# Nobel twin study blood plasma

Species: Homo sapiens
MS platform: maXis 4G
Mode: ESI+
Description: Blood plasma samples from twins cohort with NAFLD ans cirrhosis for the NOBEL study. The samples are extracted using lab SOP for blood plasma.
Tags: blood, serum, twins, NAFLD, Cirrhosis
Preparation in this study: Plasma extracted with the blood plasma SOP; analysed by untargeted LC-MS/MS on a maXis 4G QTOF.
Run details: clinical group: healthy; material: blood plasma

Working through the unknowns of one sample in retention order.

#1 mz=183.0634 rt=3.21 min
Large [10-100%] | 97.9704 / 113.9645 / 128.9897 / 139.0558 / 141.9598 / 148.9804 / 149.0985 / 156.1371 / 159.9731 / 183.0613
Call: Likely inorganic or metal-containing ion. A better scan would help confirm this. (p = 0.76)

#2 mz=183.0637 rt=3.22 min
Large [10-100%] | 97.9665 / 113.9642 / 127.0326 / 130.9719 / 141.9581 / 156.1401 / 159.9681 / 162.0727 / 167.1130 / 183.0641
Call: Likely inorganic or metal-containing ion. A better scan would help confirm this. (p = 0.78)

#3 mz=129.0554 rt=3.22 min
Large [10-100%] | 79.0138 / 83.0848 / 100.0800 / 101.0605 [C5H9O2+ loss of CO] / 111.0439 [C6H7O2+ loss of H2O] / 129.0563 [C6H9O3+ (precursor)]
Small [0-10%] | 84.9601 / 99.9748 / 110.0585 / 111.9797
Call: Tentatively Furaneol, CC1=C(O)C(=O)C(C)O1 (C6H8O3, [M+H]+). (p = 0.52).
Chance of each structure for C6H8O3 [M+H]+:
  Furaneol, CC1=C(O)C(=O)C(C)O1 (0.52)
  1-hydroxy-4-methylpent-4-ene-2,3-dione, C=C(C)C(=O)C(=O)CO (0.04)
  none of these (0.44)

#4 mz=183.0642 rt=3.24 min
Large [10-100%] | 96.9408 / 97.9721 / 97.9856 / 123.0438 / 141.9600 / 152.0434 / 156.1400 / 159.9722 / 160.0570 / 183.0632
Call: Best ion formula, uncertain: C7H12NaO4+. Another ion of the same compound would help confirm this. Some main peaks are unassigned, so the spectrum may be mixed.

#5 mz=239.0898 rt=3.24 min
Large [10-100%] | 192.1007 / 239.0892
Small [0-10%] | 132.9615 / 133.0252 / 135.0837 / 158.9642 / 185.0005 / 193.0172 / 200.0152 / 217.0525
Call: No formula scored well. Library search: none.

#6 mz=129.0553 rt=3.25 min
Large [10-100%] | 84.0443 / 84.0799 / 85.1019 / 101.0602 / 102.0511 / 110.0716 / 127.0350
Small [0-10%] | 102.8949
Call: Mass differences fit CO to 101.0602. No formula scored well. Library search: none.

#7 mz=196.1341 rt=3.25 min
Large [10-100%] | 109.0685 / 137.0959 [C9H13O+ loss of C2H5NO] / 154.1243 [C9H16NO+ loss of C2H2O] / 196.1349 [C11H18NO2+ (precursor)]
Small [0-10%] | 109.1012 [C8H13+ loss of C3H5NO2] / 133.0994 / 136.1119 [C9H14N+ loss of C2H4O2] / 166.9448 / 172.9761 / 178.1208
Call: Composition C11H18NO2+; not identified further. A better scan would help confirm this. (p = 0.97)

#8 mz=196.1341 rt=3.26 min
Large [10-100%] | 109.0658 [C7H9O+ loss of C4H9NO] / 137.0956 / 154.1238 [C9H16NO+ loss of C2H2O] / 155.1268 / 196.1316
Small [0-10%] | 109.0248 / 109.1042 / 110.0672 / 136.1156 / 137.0606 [C8H9O2+ loss of C3H9N]
Call: Composition C11H18NO2+; not identified further. A better scan would help confirm this. (p = 0.97)
